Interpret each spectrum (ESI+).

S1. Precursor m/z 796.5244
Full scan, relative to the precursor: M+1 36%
56.0499 (5)[C3H6N+] 67.0544 (4) 69.0701 (5)[C5H9+] 71.0734 (21) 81.0699 (5)[C6H9+] 83.0856 (2) 86.0968 (93)[C5H12N+] 87.0997 (3) 93.0706 (2) 95.0855 (4) 162.9555 (100)[C2H5KO4P+] 162.9819 (2) 162.9870 (4) 184.0727 (5) 303.0783 (4) 613.4623 (6) 737.4523 (21)[C39H71KO8P+ (loss of C3H9N)] 738.4509 (8) 796.5233 (14)[C42H80KNO8P+ precursor]
Result: Probably PC 34:2, C42H80NO8P, as [M+K]+. This ion alone may not settle the call. Observed at 7.1 min. Collision energy 40.

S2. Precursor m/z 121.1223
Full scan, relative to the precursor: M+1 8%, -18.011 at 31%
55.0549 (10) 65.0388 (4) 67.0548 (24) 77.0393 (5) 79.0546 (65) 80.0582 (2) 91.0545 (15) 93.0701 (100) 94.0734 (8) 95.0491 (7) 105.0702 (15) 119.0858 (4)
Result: Unknown. Observed at 7.1 min. Collision energy 40.

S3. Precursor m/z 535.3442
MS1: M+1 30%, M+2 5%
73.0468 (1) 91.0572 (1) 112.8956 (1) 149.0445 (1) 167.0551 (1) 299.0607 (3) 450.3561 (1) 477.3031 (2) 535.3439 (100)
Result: Likely siloxane background ion. Observed at 7.1 min. Collision energy 40.

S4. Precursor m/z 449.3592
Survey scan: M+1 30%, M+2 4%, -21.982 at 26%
50.0371 (1) 337.2352 (1)[C18H34NaO4+ (loss of C8H16)] 449.3590 (100)[C26H50NaO4+ precursor]
Result: Likely formula C26H50O4 ([M+Na]+, ion C26H50NaO4+). Likely class: Fatty Acyls. Observed at 7.1 min. Collision energy 40.
Chance of each structure for C26H50O4 [M+Na]+: bis (2ethylhexyl) sebacate, CCCCC(CC)COC(=O)CCCCCCCCC(=O)OCC(CC)CCCC: 0.16; Dioctyl sebacate, CCCCCCCCOC(=O)CCCCCCCCC(=O)OCCCCCCCC: 0.12; bis(6-methylheptyl) decanedioate, CC(C)CCCCCOC(=O)CCCCCCCCC(=O)OCCCCCC(C)C: 0.07; not listed: 0.65

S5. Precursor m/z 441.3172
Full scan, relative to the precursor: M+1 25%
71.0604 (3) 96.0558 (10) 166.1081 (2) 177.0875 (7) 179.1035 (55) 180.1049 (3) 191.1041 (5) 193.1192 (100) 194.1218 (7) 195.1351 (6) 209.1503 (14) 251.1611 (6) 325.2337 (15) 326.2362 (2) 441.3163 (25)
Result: By mass alone: 96.0558 C4H6N3+. Ranked ion formulas (unconfirmed): C21H41N6O4+ 0.30. Observed at 7.1 min. Collision energy 40.

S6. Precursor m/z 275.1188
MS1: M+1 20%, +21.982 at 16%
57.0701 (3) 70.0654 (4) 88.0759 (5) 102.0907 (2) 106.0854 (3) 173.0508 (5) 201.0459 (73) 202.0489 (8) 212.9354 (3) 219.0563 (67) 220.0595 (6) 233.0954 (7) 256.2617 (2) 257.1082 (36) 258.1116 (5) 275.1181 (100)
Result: Neutral losses: H2O to 257.1082, C4H8 to 219.0563. Ranked ion formulas (unconfirmed): C16H20O2P+ 0.81; C15H16FN2O2+ 0.18. The first would be C16H19O2P as [M+H]+. Observed at 7.1 min. Collision energy 40.

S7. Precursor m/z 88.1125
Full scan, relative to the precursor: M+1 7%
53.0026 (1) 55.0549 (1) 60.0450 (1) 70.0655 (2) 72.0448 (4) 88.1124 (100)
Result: No annotation. Observed at 7.1 min. Collision energy 40.

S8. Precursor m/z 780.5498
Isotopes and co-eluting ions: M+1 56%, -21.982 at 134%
55.0547 (19)[C4H7+] 56.0500 (4)[C3H6N+] 57.0703 (8)[C4H9+] 67.0547 (18)[C5H7+] 69.0704 (19)[C5H9+] 71.0733 (14) 71.0853 (3) 79.0545 (9)[C6H7+] 81.0703 (21)[C6H9+] 83.0860 (12)[C6H11+] 86.0967 (68)[C5H12N+] 87.1000 (3) 91.0543 (2) 93.0702 (10)[C7H9+] 95.0858 (19)[C7H11+] 97.1010 (5)[C7H13+] 107.0861 (5)[C8H11+] 109.1014 (5)[C8H13+] 121.1014 (8)[C9H13+] 123.1170 (3) 125.0000 (3) 135.1162 (6)[C10H15+] 146.9815 (100)[C2H5NaO4P+] 163.0156 (2) 184.0730 (4) 303.0253 (4) 575.5018 (3) 597.4834 (20) 598.4852 (5) 721.4736 (13) 722.4716 (3) 780.5439 (13)[C42H80NNaO8P+ precursor]
Result: Likely formula C42H80NO8P ([M+Na]+, ion C42H80NNaO8P+). Likely class: Glycerophospholipids. Observed at 7.1 min. Collision energy 40.

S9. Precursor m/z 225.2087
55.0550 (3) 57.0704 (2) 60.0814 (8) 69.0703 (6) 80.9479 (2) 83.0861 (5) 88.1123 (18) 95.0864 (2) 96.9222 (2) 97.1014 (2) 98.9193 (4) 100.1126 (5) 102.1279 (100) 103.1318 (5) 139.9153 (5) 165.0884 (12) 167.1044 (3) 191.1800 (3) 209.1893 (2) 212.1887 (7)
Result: By mass alone: 102.1279 C6H16N+, 88.1123 C5H14N+, 60.0814 C3H10N+. Observed at 7.1 min. Collision energy 40.

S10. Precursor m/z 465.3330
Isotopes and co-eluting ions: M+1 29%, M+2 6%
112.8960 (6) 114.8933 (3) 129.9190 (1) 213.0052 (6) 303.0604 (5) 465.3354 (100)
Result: Ion formula C26H50KO4+; adduct and structure open. This ion alone may not settle the call. Observed at 7.0 min. Collision energy 40.

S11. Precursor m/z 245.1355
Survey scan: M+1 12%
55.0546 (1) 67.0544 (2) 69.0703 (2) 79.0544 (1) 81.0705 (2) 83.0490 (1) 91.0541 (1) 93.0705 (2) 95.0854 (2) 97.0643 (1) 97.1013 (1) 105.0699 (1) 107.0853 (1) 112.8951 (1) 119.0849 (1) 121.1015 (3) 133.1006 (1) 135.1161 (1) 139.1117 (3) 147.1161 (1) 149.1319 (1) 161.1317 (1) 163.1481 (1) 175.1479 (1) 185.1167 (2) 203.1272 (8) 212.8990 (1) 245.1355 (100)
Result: By mass alone: 121.1015 C9H13+, 107.0853 C8H11+, 105.0699 C8H9+, 95.0854 C7H11+, 93.0705 C7H9+, 91.0541 C7H7+, 81.0705 C6H9+, 79.0544 C6H7+, 69.0703 C5H9+, 67.0544 C5H7+, 55.0546 C4H7+. Ranked ion formulas (unconfirmed): C10H22NaO5+ 0.23. Observed at 7.1 min. Collision energy 40.

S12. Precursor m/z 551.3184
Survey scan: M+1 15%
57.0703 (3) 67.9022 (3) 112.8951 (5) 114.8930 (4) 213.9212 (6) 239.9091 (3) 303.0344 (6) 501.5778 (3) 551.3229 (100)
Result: Ion formula C25H52KO10+; adduct and structure open. This ion alone may not settle the call. Observed at 7.1 min. Collision energy 40.

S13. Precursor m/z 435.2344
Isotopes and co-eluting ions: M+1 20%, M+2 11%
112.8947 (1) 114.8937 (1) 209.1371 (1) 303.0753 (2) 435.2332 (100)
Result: Ion formula probably C19H40KO8+. This ion alone may not settle the call. Observed at 7.1 min. Collision energy 40.

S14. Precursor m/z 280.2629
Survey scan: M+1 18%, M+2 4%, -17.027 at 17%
55.0548 (34)[C4H7+] 57.0705 (14)[C4H9+] 67.0548 (28)[C5H7+] 69.0704 (45)[C5H9+] 79.0546 (7)[C6H7+] 81.0702 (46)[C6H9+ (loss of C12H25NO)] 83.0859 (30)[C6H11+ (loss of C12H23NO)] 89.0601 (6) 91.0547 (7)[C7H7+ (loss of C11H27NO)] 93.0702 (12)[C7H9+ (loss of C11H25NO)] 95.0857 (46)[C7H11+ (loss of C11H23NO)] 97.0648 (7)[C6H9O+ (loss of C12H25N)] 97.1015 (19)[C7H13+ (loss of C11H21NO)] 100.0761 (9)[C5H10NO+ (loss of C13H24)] 105.0702 (7)[C8H9+ (loss of C10H25NO)] 107.0856 (11)[C8H11+ (loss of C10H23NO)] 109.1012 (29)[C8H13+ (loss of C10H21NO)] 114.0913 (7)[C6H12NO+ (loss of C12H22)] 119.0857 (7)[C9H11+ (loss of C9H23NO)] 121.1012 (10)[C9H13+ (loss of C9H21NO)] 123.1166 (14)[C9H15+ (loss of C9H19NO)] 128.1070 (6)[C7H14NO+ (loss of C11H20)] 133.1008 (9)[C10H13+ (loss of C8H21NO)] 135.1164 (9)[C10H15+ (loss of C8H19NO)] 137.1322 (7)[C10H17+ (loss of C8H17NO)] 147.1181 (8) 149.1323 (9)[C11H17+ (loss of C7H17NO)] 161.1319 (7) 163.1478 (7)[C12H19+ (loss of C6H15NO)] 165.1631 (6)[C12H21+ (loss of C6H13NO)] 175.1476 (6) 179.1790 (6)[C13H23+ (loss of C5H11NO)] 245.2257 (36)[C18H29+ (loss of H2O + NH3)] 263.2361 (60)[C18H31O+ (loss of NH3)] 264.2397 (9) 280.2628 (100)[C18H34NO+ precursor]
Result: A weak lead: FA 18:2 amide, C18H33NO, [M+H]+. Observed at 7.1 min. Collision energy 40.

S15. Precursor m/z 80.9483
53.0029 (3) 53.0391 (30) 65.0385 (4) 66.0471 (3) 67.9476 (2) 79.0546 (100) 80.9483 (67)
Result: Unassigned. Observed at 7.1 min. Collision energy 40.

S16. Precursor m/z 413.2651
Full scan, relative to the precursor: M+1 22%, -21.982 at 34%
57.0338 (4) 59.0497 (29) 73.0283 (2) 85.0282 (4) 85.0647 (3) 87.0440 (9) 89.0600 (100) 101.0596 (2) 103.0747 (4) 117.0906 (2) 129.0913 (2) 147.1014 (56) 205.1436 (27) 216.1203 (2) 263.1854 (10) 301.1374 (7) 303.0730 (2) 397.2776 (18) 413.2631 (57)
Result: By mass alone: 147.1014 C7H15O3+, 89.0600 C4H9O2+, 87.0440 C4H7O2+, 59.0497 C3H7O+. Commonly read as 89.0600 (polyethylene glycol unit), though other structures fit. Ranked ion formulas (unconfirmed): C24H38NaO4+ 0.28. Observed at 7.1 min. Collision energy 40.

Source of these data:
Organism: Homo sapiens
Acquired on: Thermo Orbitrap Exploris 120
Method: positive ion mode, C18
Material: whole blood
This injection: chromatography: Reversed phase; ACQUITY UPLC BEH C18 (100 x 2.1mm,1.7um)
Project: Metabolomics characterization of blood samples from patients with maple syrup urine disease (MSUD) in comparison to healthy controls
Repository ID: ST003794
